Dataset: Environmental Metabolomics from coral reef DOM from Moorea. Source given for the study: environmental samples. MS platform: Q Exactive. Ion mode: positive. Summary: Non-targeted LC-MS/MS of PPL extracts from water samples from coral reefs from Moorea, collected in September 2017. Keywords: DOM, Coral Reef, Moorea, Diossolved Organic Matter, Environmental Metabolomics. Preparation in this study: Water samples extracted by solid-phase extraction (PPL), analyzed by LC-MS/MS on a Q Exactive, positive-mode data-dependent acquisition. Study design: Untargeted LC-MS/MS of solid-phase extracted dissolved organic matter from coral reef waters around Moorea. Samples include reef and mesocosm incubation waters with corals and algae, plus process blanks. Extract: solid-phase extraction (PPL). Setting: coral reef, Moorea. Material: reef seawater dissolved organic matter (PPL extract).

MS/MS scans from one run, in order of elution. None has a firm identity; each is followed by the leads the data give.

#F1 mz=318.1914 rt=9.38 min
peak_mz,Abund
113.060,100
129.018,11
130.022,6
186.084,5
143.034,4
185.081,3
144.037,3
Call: Tentative composition C15H28NO6+. Confidence 0.55.
Assigned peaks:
- 113.060 = C6H9O2+
- 129.018 = C5H5O4+ loss of C10H23NO2
- 143.034 = C6H7O4+ loss of C9H21NO2

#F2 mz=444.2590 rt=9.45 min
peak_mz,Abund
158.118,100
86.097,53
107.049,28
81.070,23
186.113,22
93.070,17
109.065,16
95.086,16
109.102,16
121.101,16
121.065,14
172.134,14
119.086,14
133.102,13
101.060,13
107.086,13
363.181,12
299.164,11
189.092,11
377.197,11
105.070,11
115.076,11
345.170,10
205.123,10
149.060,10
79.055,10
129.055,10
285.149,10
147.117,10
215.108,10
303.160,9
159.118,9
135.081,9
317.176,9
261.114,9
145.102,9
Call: Tentative composition C22H38NO8+. Confidence 0.57.
Assigned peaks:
- 79.055 = C6H7+
- 81.070 = C6H9+
- 86.097 = C5H12N+
- 93.070 = C7H9+
- 95.086 = C7H11+
- 101.060 = C5H9O2+
- 105.070 = C8H9+
- 107.049 = C7H7O+
- 107.086 = C8H11+
- 109.065 = C7H9O+
- 109.102 = C8H13+
- 115.076 = C6H11O2+
- 119.086 = C9H11+
- 121.065 = C8H9O+
- 121.101 = C9H13+
- 129.055 = C6H9O3+
- 133.102 = C10H13+
- 135.081 = C9H11O+
- 145.102 = C11H13+
- 147.117 = C11H15+
- 149.060 = C9H9O2+
- 158.118 = C8H16NO2+
- 159.118 = C12H15+
- 172.134 = C9H18NO2+
- 186.113 = C9H16NO3+
- 189.092 = C12H13O2+
- 205.123 = C13H17O2+
- 215.108 = C14H15O2+
- 299.164 = C19H23O3+ loss of C3H15NO5
- 317.176 = C19H25O4+ loss of C3H13NO4
- 345.170 = C20H25O5+ loss of C2H13NO3
- 363.181 = C20H27O6+ loss of C2H11NO2
- 377.197 = C21H29O6+ loss of CH9NO2

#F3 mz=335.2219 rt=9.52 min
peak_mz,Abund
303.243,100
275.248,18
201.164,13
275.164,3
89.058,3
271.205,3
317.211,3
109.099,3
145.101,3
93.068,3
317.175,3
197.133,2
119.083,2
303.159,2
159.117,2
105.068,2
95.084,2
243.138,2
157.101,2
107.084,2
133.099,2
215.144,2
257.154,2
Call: Composition C20H31O4+; not identified further. This scan alone may not settle the call.

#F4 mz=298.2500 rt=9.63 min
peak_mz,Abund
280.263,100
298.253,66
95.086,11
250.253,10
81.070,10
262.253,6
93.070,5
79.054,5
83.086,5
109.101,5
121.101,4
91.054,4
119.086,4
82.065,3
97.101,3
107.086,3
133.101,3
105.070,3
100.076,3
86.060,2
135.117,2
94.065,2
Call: Small ions: 95.086 C7H11+, 93.070 C7H9+, 81.070 C6H9+, 79.054 C6H7+. No confident formula. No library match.

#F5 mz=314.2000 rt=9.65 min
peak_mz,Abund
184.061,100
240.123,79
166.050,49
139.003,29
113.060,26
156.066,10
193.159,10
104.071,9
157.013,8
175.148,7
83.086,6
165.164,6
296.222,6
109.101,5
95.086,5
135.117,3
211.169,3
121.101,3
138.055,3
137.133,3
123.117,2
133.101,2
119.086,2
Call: Small ions: 165.164 C12H21+, 113.060 C6H9O2+, 109.101 C8H13+, 104.071 C4H10NO2+, 83.086 C6H11+. No confident formula. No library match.

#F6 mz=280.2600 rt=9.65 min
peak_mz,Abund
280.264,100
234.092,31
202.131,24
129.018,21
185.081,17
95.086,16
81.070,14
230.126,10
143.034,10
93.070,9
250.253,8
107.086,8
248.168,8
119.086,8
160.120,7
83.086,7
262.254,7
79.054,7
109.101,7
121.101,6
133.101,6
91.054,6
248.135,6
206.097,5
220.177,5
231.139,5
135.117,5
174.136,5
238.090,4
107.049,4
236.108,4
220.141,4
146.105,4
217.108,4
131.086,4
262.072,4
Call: Small ions: 79.054 C6H7+. No confident formula. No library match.

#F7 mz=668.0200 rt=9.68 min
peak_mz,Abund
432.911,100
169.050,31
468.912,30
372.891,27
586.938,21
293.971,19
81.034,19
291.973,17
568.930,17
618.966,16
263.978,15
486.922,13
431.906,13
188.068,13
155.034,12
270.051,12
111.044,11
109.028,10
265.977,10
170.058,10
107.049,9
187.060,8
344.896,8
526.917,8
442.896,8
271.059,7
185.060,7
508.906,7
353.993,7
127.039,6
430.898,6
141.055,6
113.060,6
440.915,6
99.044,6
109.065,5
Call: Small ions: 155.034 C7H7O4+, 141.055 C7H9O3+, 127.039 C6H7O3+, 113.060 C6H9O2+, 111.044 C6H7O2+, 109.065 C7H9O+, 109.028 C6H5O2+, 107.049 C7H7O+, 99.044 C5H7O2+, 81.034 C5H5O+. No confident formula. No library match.

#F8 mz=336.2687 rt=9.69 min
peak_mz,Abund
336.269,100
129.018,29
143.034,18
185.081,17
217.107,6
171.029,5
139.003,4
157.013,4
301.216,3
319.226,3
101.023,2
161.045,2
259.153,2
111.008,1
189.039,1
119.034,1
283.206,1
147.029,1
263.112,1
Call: Small ions: 101.023 C4H5O3+. No confident formula. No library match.

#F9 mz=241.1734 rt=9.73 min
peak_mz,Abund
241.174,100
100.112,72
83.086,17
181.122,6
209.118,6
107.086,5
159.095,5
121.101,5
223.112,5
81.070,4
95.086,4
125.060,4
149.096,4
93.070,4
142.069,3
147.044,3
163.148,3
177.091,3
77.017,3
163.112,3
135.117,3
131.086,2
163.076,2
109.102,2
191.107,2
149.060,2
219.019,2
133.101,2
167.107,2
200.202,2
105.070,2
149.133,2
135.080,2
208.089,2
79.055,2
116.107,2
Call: Tentatively N,N'-Dicyclohexylthiourea, S=C(NC1CCCCC1)NC1CCCCC1 or a related isomer (C13H24N2S, [M+H]+). Class: Thioureas. Confidence 0.59.
Assigned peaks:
- 81.070 = C6H9+ loss of C7H16N2S
- 83.086 = C6H11+ loss of C7H14N2S
- 93.070 = C7H9+ loss of C6H16N2S
- 95.086 = C7H11+ loss of C6H14N2S
- 100.112 = C6H14N+ loss of C7H11NS
- 107.086 = C8H11+ loss of C5H14N2S
- 121.101 = C9H13+ loss of C4H12N2S
- 142.069 = C7H12NS+ loss of C6H13N
- 159.095 = C7H15N2S+ loss of C6H10
- 163.148 = C12H19+ loss of CH6N2S
- 241.174 = C13H25N2S+ precursor
Ranked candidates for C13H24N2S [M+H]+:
- 0.41 N,N'-Dicyclohexylthiourea, S=C(NC1CCCCC1)NC1CCCCC1
- 0.59 something else

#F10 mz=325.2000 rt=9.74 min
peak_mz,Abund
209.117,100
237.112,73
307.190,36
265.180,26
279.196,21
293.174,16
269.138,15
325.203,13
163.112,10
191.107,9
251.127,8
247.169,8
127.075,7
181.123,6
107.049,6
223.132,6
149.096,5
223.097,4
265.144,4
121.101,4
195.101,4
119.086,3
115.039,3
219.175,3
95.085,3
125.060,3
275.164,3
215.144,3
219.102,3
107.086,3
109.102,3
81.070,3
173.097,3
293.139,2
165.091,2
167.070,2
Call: C18H29O5+; most likely C18H28O5 as [M+H]+. No structure assigned. Confidence 0.87.
Assigned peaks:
- 107.049 = C7H7O+
- 127.075 = C7H11O2+ loss of C11H18O3
- 149.096 = C10H13O+ loss of C8H16O4
- 163.112 = C11H15O+ loss of C7H14O4
- 181.123 = C11H17O2+ loss of C7H12O3
- 191.107 = C12H15O2+ loss of C6H14O3
- 209.117 = C12H17O3+ loss of C6H12O2
- 223.097 = C12H15O4+ loss of C6H14O
- 223.132 = C13H19O3+ loss of C5H10O2
- 237.112 = C13H17O4+ loss of C5H12O
- 247.169 = C16H23O2+ loss of C2H6O3
- 251.127 = C14H19O4+ loss of C4H10O
- 265.180 = C16H25O3+ loss of C2H4O2
- 269.138 = C14H21O5+ loss of C4H8
- 279.196 = C17H27O3+ loss of CH2O2
- 293.174 = C17H25O4+ loss of CH4O
- 307.190 = C18H27O4+ loss of H2O
- 325.203 = C18H29O5+ precursor

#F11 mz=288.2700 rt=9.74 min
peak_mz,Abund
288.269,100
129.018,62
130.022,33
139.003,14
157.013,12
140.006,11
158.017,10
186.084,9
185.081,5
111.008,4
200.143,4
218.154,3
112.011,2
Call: No confident formula. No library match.

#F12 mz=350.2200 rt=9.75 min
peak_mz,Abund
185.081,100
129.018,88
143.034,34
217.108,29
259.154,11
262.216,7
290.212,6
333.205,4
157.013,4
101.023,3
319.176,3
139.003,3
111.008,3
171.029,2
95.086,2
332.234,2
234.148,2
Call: Small ions: 143.034 C6H7O4+, 129.018 C5H5O4+. No confident formula. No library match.

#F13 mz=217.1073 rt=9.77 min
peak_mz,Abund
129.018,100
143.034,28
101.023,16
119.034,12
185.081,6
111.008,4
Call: Tentative composition C10H17O5+. Class: Keto acids and derivatives. Confidence 0.84.
Assigned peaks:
- 101.023 = C4H5O3+ loss of C6H12O2
- 119.034 = C4H7O4+ loss of C6H10O
- 129.018 = C5H5O4+ loss of C5H12O
- 143.034 = C6H7O4+ loss of C4H10O
- 185.081 = C9H13O4+ loss of CH4O

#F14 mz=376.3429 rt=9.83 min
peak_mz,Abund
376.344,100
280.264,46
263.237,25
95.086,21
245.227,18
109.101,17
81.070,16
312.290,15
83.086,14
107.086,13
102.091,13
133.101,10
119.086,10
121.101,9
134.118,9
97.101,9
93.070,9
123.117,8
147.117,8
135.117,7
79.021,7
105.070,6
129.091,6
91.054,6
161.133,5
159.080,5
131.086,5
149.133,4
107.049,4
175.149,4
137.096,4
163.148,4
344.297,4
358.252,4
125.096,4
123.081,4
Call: C21H46NO4+; most likely C21H46NO4 as [M]+. No structure assigned. Class: Organonitrogen compounds. This scan alone may not settle the call. Confidence 0.89.
Assigned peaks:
- 81.070 = C6H9+
- 83.086 = C6H11+
- 91.054 = C7H7+
- 93.070 = C7H9+
- 95.086 = C7H11+
- 97.101 = C7H13+
- 102.091 = C5H12NO+
- 105.070 = C8H9+
- 107.049 = C7H7O+
- 107.086 = C8H11+
- 109.101 = C8H13+
- 119.086 = C9H11+
- 121.101 = C9H13+
- 123.081 = C8H11O+
- 123.117 = C9H15+
- 125.096 = C8H13O+
- 129.091 = C7H13O2+
- 131.086 = C10H11+
- 133.101 = C10H13+
- 134.118 = C6H16NO2+
- 135.117 = C10H15+
- 137.096 = C9H13O+
- 147.117 = C11H15+
- 149.133 = C11H17+
- 161.133 = C12H17+
- 163.148 = C12H19+
- 175.149 = C13H19+
- 245.227 = C18H29+ loss of C3H17NO4
- 263.237 = C18H31O+ loss of C3H15NO3
- 280.264 = C18H34NO+ loss of C3H12O3
- 312.290 = C19H38NO2+ loss of C2H8O2
- 376.344 = C21H46NO4+ precursor
Ranked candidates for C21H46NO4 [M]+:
- 0.13 CCCCCCCCCCCCOCC(O)C[N+](C)(CCO)CCCO (in silico)
- 0.03 CCCCCCCCCCCCOCC(O)C[N+](CC)(CCO)CCO
- 0.84 something else

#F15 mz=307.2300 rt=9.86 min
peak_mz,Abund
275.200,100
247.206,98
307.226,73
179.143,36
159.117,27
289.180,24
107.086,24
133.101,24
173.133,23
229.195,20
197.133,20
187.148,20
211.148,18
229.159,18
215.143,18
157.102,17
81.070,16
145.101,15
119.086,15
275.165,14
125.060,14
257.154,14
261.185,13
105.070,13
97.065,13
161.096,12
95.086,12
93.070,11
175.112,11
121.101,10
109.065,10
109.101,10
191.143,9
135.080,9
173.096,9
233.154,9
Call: Small ions: 107.086 C8H11+, 105.070 C8H9+, 97.065 C6H9O+, 95.086 C7H11+, 93.070 C7H9+, 81.070 C6H9+. No confident formula. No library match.

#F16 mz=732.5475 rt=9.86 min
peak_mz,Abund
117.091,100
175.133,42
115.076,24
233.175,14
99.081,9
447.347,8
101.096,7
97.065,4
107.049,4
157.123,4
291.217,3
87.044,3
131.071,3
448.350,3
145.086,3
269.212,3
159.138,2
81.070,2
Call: [M+NH4]+ of C36H74O13, probably PPG (12), CC(O)COC(C)COC(C)COC(C)COC(C)COC(C)COC(C)COC(C)COC(C)COC(C)COC(C)COC(C)CO. Class: Organooxygen compounds. Confidence 0.89.
Assigned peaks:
- 97.065 = C6H9O+
- 99.081 = C6H11O+
- 101.096 = C6H13O+
- 107.049 = C7H7O+
- 115.076 = C6H11O2+
- 117.091 = C6H13O2+
- 175.133 = C9H19O3+
- 233.175 = C12H25O4+
Ranked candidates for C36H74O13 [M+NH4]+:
- 0.89 PPG (12), CC(O)COC(C)COC(C)COC(C)COC(C)COC(C)COC(C)COC(C)COC(C)COC(C)COC(C)COC(C)CO
- 0.11 something else
